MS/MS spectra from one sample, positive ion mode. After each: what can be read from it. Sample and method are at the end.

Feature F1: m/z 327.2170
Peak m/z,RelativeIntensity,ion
79.056,208,
81.071,328,C6H9+
83.050,246,C5H7O+
93.070,439,C7H9+
95.050,249,C6H7O+
95.086,463,C7H11+
97.065,370,C6H9O+
98.061,217,
99.044,460,C5H7O2+
99.081,265,C6H11O+
105.070,246,C8H9+
107.086,639,C8H11+
109.065,416,C7H9O+
109.103,345,
111.081,254,C7H11O+
119.086,299,C9H11+
121.101,370,C9H13+
123.081,418,
125.096,437,
127.112,480,C8H15O+
133.101,313,C10H13+
135.082,224,
135.117,254,C10H15+
137.060,311,C8H9O2+
137.096,273,C9H13O+
145.101,316,C11H13+
149.096,204,C10H13O+
151.112,243,C10H15O+
153.091,238,C9H13O2+
155.107,444,C9H15O2+
163.112,999,C11H15O+
167.107,359,C10H15O2+
205.122,367,
223.136,342,
249.185,690,C16H25O2+
291.200,382,
Annotation: Likely formula C18H30O5 ([M+H]+, ion C18H31O5+). RT = 3.6 min

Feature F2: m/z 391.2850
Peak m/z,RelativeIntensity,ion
79.055,43,C6H7+
81.071,47,C6H9+
83.086,209,C6H11+
93.070,55,C7H9+
95.086,53,C7H11+
97.102,122,C7H13+
99.044,44,C5H7O2+
107.086,72,C8H11+
109.065,42,C7H9O+
111.081,138,C7H11O+
125.096,217,
129.091,58,C7H13O2+
139.075,43,C8H11O2+
149.023,999,C8H5O3+
150.027,90,
157.086,73,C8H13O3+
167.034,95,C8H7O4+
175.097,192,C8H15O4+
177.089,43,
189.112,118,C9H17O4+
203.127,72,C10H19O4+
213.112,89,C11H17O4+
217.143,163,C11H21O4+
227.127,74,C12H19O4+
231.122,156,
245.138,142,
355.211,65,
357.192,46,
373.225,137,
Annotation: Ion formula probably C24H39O4+. Class: Benzene and substituted derivatives. RT = 3.6 min

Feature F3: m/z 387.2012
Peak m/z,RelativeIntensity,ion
79.055,196,C6H7+
81.070,129,C6H9+
83.086,999,C6H11+
93.070,120,C7H9+
95.050,102,C6H7O+
95.087,107,
97.065,223,C6H9O+
97.102,440,C7H13+
99.046,116,
107.086,190,C8H11+
111.081,535,C7H11O+
125.060,154,C7H9O2+
125.096,608,
129.091,95,C7H13O2+
131.049,92,C9H7O+
135.080,98,
137.060,284,C8H9O2+
139.075,116,C8H11O2+
143.070,734,C7H11O3+
157.086,225,C8H13O3+
161.083,148,
167.070,424,C9H11O3+
175.097,669,C8H15O4+
189.112,366,C9H17O4+
191.070,206,C11H11O3+
199.099,109,
213.112,380,C11H17O4+
227.127,267,C12H19O4+
284.258,374,
305.080,197,
307.096,109,
319.096,118,
337.107,260,
339.122,93,
351.123,119,
387.201,738,C19H31O8+ (precursor)
Annotation: Likely formula C19H30O8 ([M+H]+, ion C19H31O8+). RT = 3.5 min

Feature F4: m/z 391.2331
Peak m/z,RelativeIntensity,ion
79.055,46,C6H7+
81.070,54,C6H9+
83.086,332,C6H11+
93.070,72,C7H9+
95.050,40,C6H7O+
95.086,50,C7H11+
97.102,210,C7H13+
99.044,42,C5H7O2+
107.086,110,C8H11+
111.081,216,C7H11O+
125.096,325,
129.091,104,C7H13O2+
135.080,42,
139.075,54,C8H11O2+
143.106,52,C8H15O2+
149.023,999,C8H5O3+
150.027,89,
153.091,46,C9H13O2+
157.086,80,C8H13O3+
167.034,107,C8H7O4+
171.101,49,C9H15O3+
175.097,250,C8H15O4+
189.112,202,C9H17O4+
203.127,122,C10H19O4+
213.112,124,C11H17O4+
217.143,133,C11H21O4+
227.127,136,C12H19O4+
231.122,140,
245.138,268,C12H21O5+
246.141,42,
355.212,113,C19H31O6+
373.222,354,C19H33O7+
374.226,97,
Annotation: Ion formula probably C19H35O8+. RT = 3.6 min

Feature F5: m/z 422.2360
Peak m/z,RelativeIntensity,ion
79.055,69,C6H7+
81.070,90,C6H9+
83.086,386,C6H11+
93.070,97,C7H9+
95.049,73,C6H7O+
95.086,88,C7H11+
97.065,97,C6H9O+
97.102,173,C7H13+
99.044,70,C5H7O2+
107.086,118,C8H11+
109.065,109,C7H9O+
111.081,331,C7H11O+
123.042,175,
125.060,96,C7H9O2+
125.096,342,
135.081,84,
139.075,94,C8H11O2+
143.070,299,C7H11O3+
157.086,238,C8H13O3+
161.082,95,C7H13O4+
175.097,568,C8H15O4+
176.099,65,
189.112,358,C9H17O4+
199.096,144,C10H15O4+
213.112,845,C11H17O4+
214.116,124,
217.107,450,C10H17O5+
227.128,639,C12H19O4+
228.131,105,
231.122,999,C11H19O5+
232.126,124,
245.138,615,C12H21O5+
246.142,74,
369.191,144,C19H29O7+
387.201,678,C19H31O8+
388.204,179,
Annotation: Ion formula probably C19H36NO9+. RT = 3.5 min

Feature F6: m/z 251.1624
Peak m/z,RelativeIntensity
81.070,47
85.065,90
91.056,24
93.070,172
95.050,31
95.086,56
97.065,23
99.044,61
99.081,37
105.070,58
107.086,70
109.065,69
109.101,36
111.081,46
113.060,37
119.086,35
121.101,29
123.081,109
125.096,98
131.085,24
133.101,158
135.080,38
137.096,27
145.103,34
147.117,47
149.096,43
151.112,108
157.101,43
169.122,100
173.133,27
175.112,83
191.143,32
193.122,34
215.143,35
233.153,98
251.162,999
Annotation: Mass differences fit H2O to 233.153, 2 H2O to 215.143, C2H4O2 to 191.143. Fragments with one fitting formula: 173.133 C13H17+, 147.117 C11H15+, 133.101 C10H13+, 131.085 C10H11+, 119.086 C9H11+, 113.060 C6H9O2+, 111.081 C7H11O+, 109.101 C8H13+, 99.081 C6H11O+, 99.044 C5H7O2+, 97.065 C6H9O+, 95.086 C7H11+, 85.065 C5H9O+, 81.070 C6H9+. RT = 3.6 min

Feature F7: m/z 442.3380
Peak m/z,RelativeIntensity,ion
95.087,42,
99.044,58,C5H7O2+
99.081,50,C6H11O+
107.087,42,
109.065,50,C7H9O+
115.076,74,C6H11O2+
117.091,999,C6H13O2+
118.095,64,
123.081,40,
125.096,59,
175.133,378,C9H19O3+
176.139,44,
233.174,125,C12H25O4+
251.190,47,
425.311,121,C21H45O8+
Annotation: [M+NH4]+ of C21H44O8; probably PPG (7), CC(O)COC(C)COC(C)COC(C)COC(C)COC(C)COC(C)CO or a near isomer. Class: Organooxygen compounds. RT = 3.6 min.
Chance of each structure for C21H44O8 [M+NH4]+: PPG (7), CC(O)COC(C)COC(C)COC(C)COC(C)COC(C)COC(C)CO: 0.44 | OCCCOCCCOCCCOCCCOCCCOCCCOCCCO: 0.10 | CC(O)COCC(C)OCC(C)OCC(C)OCC(C)OCC(C)OCC(C)O: 0.07 | something else: 0.39

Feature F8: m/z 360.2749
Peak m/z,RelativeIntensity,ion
81.071,263,C6H9+
85.065,308,C5H9O+
91.055,156,C7H7+
93.070,416,C7H9+
95.050,160,C6H7O+
95.087,366,
99.044,320,C5H7O2+
105.072,199,
107.086,316,C8H11+
109.065,298,C7H9O+
109.103,269,
111.082,200,
119.086,209,C9H11+
121.101,154,C9H13+
123.081,363,
125.098,265,
127.075,156,C7H11O2+
131.086,161,C10H11+
133.101,428,C10H13+
135.082,211,
141.091,202,C8H13O2+
145.103,159,
147.117,214,C11H15+
149.096,242,C10H13O+
151.112,436,C10H15O+
153.091,156,C9H13O2+
167.070,434,C9H11O3+
169.122,518,C10H17O2+
173.135,167,
175.112,231,C12H15O+
179.071,220,C10H11O3+
233.154,410,
251.164,999,
252.167,210,
329.101,514,
360.274,165,C19H38NO5+ (precursor)
Annotation: Ion formula probably C19H38NO5+. The call may need more than this one scan. RT = 3.5 min

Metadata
Source given for the study: environmental samples
Instrument: Q-Exactive
Preparation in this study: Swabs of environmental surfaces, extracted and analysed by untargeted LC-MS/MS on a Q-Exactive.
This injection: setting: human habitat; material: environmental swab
Project: MS Human Habitat Group 2
MassIVE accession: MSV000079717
